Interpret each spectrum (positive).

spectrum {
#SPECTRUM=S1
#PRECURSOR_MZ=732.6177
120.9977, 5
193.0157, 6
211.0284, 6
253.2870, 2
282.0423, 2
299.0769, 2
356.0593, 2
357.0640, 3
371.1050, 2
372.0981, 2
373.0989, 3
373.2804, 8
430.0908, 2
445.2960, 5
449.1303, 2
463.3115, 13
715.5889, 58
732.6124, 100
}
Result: Likely formula C42H82O6S ([M+NH4]+, ion C42H86NO6S+). Retention 9.1 min.
Peaks: 193.0157 = C6H9O5S+; 211.0284 = C6H11O6S+; 253.2870 = C18H37+; 463.3115 = C24H47O6S+; 715.5889 = C42H83O6S+ (NH3 lost); 732.6124 = precursor
Possible structures for C42H82O6S [M+NH4]+ (probability): octadecyl 3-(3-octadecoxy-3-oxopropyl)sulfonylpropanoate, CCCCCCCCCCCCCCCCCCOC(=O)CCS(=O)(=O)CCC(=O)OCCCCCCCCCCCCCCCCCC 36%; CC(C)CCCCCCCCCCCCCCCOC(=O)CCS(=O)(=O)CCC(=O)OCCCCCCCCCCCCCCCC(C)C (in silico) 6%; something else 58%

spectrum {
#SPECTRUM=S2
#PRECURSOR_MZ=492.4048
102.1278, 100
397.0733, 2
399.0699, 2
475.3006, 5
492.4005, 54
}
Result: Tentative composition C30H54NO4+. Retention 7.5 min.

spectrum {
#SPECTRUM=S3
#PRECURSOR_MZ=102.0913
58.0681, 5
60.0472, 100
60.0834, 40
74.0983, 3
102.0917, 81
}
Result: Tentative composition C5H12NO+. Retention 8.9 min.

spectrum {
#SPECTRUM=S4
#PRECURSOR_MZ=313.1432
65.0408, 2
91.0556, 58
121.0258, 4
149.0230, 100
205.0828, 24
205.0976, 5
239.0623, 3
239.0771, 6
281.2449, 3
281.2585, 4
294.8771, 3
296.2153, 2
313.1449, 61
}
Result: Likely Benzyl butyl phthalate, CCCCOC(=O)c1ccccc1C(=O)OCc1ccccc1 or a close isomer (C19H20O4, [M+H]+). A better scan would help confirm this. Retention 7.5 min.
Peaks: 91.0556 = C7H7+; 149.0230 = C8H5O3+; 313.1449 = precursor
Possible structures for C19H20O4 [M+H]+ (probability): Benzyl butyl phthalate, CCCCOC(=O)c1ccccc1C(=O)OCc1ccccc1 84%; something else 16%

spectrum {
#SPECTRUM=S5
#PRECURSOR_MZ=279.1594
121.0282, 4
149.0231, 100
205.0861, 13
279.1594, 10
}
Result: Likely formula C16H22O4 ([M+H]+, ion C16H23O4+). Likely class: Benzene and substituted derivatives. Retention 8.0 min.
Peaks: 121.0282 = C7H5O2+; 149.0231 = C8H5O3+; 205.0861 = C12H13O3+ (C4H10O lost); 279.1594 = precursor
Possible structures for C16H22O4 [M+H]+ (probability): Dibutyl phthalate, CCCCOC(=O)c1ccccc1C(=O)OCCCC 32%; Butyl isobutyl phthalate, CCCCOC(=O)c1ccccc1C(=O)OCC(C)C 8%; Octyl hydrogen phthalate, CCCCCCCCOC(=O)c1ccccc1C(=O)O 8%; Diisobutyl phthalate, CC(C)COC(=O)c1ccccc1C(=O)OCC(C)C 8%; something else 44%

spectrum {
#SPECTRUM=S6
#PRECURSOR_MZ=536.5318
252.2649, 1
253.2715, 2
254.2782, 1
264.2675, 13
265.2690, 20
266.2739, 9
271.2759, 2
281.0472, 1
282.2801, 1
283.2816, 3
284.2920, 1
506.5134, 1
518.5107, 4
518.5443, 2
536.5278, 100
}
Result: Tentative composition C35H68NO2+. What was isolated is the M+2 isotope of that ion. Retention 7.2 min.

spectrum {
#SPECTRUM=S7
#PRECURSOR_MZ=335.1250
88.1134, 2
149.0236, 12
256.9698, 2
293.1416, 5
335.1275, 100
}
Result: Likely Benzyl butyl phthalate, CCCCOC(=O)c1ccccc1C(=O)OCc1ccccc1 or a close isomer (C19H20O4, [M+Na]+). Likely class: Benzene and substituted derivatives. Another ion of the same compound would help confirm this. Retention 7.8 min.
Peaks: 149.0236 = C8H5O3+; 335.1275 = precursor

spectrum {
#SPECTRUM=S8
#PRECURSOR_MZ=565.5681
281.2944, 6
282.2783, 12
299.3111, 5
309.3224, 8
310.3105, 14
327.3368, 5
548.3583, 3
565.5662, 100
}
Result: Likely N-[2-(hexadecanoylamino)ethyl]octadecanamide, CCCCCCCCCCCCCCCCCC(=O)NCCNC(=O)CCCCCCCCCCCCCCC or a close isomer (C36H72N2O2, [M+H]+). Likely class: Fatty Acyls. Retention 7.7 min.
Peaks: 281.2944 = C18H37N2+; 282.2783 = C18H36NO+; 310.3105 = C20H40NO+; 327.3368 = C20H43N2O+; 565.5662 = precursor
Possible structures for C36H72N2O2 [M+H]+ (probability): N-[2-(hexadecanoylamino)ethyl]octadecanamide, CCCCCCCCCCCCCCCCCC(=O)NCCNC(=O)CCCCCCCCCCCCCCC 73%; something else 27%

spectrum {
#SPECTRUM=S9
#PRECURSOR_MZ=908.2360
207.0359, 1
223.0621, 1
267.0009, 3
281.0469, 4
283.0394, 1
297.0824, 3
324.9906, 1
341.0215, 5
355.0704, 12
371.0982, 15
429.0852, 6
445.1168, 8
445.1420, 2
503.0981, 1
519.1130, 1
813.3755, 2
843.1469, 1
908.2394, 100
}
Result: Reads as siloxane background ion. Retention 7.9 min.

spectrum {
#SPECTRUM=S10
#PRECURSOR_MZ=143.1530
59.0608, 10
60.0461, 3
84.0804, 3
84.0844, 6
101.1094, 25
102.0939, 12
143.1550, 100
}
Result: Likely formula C8H18N2 ([M+H]+, ion C8H19N2+). Retention 7.5 min.

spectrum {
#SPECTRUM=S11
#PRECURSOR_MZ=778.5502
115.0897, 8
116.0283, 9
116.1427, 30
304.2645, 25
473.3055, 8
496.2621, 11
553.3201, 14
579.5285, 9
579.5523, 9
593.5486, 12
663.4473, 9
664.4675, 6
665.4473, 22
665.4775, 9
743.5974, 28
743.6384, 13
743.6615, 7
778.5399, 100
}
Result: Small ions: 116.1427 C7H18N+. Retention 7.6 min.

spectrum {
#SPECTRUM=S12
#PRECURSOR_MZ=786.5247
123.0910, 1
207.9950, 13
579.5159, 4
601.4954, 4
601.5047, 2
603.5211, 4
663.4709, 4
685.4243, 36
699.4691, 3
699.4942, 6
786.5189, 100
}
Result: Tentative composition C40H78NNaO10P+. Retention 7.6 min.

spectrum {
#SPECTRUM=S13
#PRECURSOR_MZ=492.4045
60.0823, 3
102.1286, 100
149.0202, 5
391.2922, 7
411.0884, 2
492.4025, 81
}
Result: Tentative composition C30H54NO4+. Retention 8.1 min.
Peaks: 102.1286 = C6H16N+; 492.4025 = precursor

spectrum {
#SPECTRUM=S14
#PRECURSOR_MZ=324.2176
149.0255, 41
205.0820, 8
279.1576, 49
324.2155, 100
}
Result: Composition C18H30NO4+; not identified further. A better scan would help confirm this. Retention 7.9 min.
Peaks: 279.1576 = C16H23O4+ (C2H7N lost); 324.2155 = precursor

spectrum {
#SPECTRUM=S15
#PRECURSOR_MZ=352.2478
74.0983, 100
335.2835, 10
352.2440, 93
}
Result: Composition C20H34NO4+; not identified further. A better scan would help confirm this. Retention 7.6 min.

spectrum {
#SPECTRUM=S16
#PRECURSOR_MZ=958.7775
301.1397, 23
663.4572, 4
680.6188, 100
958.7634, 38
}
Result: Tentative composition C56H105NNaO9+. Another ion of the same compound would help confirm this. Retention 9.3 min.

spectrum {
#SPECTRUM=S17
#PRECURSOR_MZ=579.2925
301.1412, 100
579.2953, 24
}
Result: Tentative composition C32H44NaO8+. A better scan would help confirm this. Retention 7.5 min.

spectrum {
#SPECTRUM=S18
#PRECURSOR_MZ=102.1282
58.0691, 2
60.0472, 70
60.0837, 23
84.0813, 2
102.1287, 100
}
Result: Tentative composition C6H16N+. Retention 8.1 min.

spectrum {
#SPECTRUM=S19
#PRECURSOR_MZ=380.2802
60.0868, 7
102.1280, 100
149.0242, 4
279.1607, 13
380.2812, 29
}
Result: Tentative formulas, best first: C22H38NO4+ (80% of fragment height). The first would be C22H37NO4 as [M+H]+. If C22H38NO4+: fragment formulas: 279.1607 C16H23O4+, 149.0242 C8H5O3+, 102.1280 C6H16N+. Retention 7.9 min.

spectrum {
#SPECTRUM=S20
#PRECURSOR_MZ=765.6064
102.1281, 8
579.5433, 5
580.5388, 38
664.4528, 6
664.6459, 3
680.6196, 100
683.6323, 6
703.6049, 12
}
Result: Tentative composition C47H82NaO6+. Another ion of the same compound would help confirm this. Retention 9.2 min.

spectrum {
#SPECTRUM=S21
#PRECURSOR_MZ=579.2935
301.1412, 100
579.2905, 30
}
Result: Tentative composition C32H44NaO8+. A better scan would help confirm this. Retention 8.4 min.

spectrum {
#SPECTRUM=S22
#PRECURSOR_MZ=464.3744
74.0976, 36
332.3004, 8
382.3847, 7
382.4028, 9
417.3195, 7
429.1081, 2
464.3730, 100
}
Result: Tentative composition C28H50NO4+. Likely class: Steroids and steroid derivatives. A better scan would help confirm this. Retention 7.5 min.
Peaks: 74.0976 = C4H12N+; 464.3730 = precursor

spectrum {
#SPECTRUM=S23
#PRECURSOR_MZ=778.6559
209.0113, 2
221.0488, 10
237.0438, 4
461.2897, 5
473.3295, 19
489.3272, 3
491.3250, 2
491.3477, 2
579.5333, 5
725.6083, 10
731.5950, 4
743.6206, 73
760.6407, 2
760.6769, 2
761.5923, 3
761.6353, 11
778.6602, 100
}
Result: Mass differences fit NH3 to 761.6353, H2O + NH3 to 743.6206. Retention 9.2 min.

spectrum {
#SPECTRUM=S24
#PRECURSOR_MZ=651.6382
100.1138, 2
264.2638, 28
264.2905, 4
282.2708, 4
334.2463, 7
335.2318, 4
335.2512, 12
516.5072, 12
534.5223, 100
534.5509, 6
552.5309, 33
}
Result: Likely the lipid Cer 41:2;O2 (C41H79NO3, [M+NH4]+). Retention 7.2 min.
Peaks: 534.5223 = C35H68NO2+; 552.5309 = C35H70NO3+ (C6H13N lost)

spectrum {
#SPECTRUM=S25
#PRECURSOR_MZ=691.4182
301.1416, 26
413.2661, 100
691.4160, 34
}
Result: Tentative composition C40H60NaO8+. A better scan would help confirm this. Retention 7.5 min.

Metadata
Source: Mus musculus
Material: lipid standards
Strain: C57BL/6
Run type: standard
Project: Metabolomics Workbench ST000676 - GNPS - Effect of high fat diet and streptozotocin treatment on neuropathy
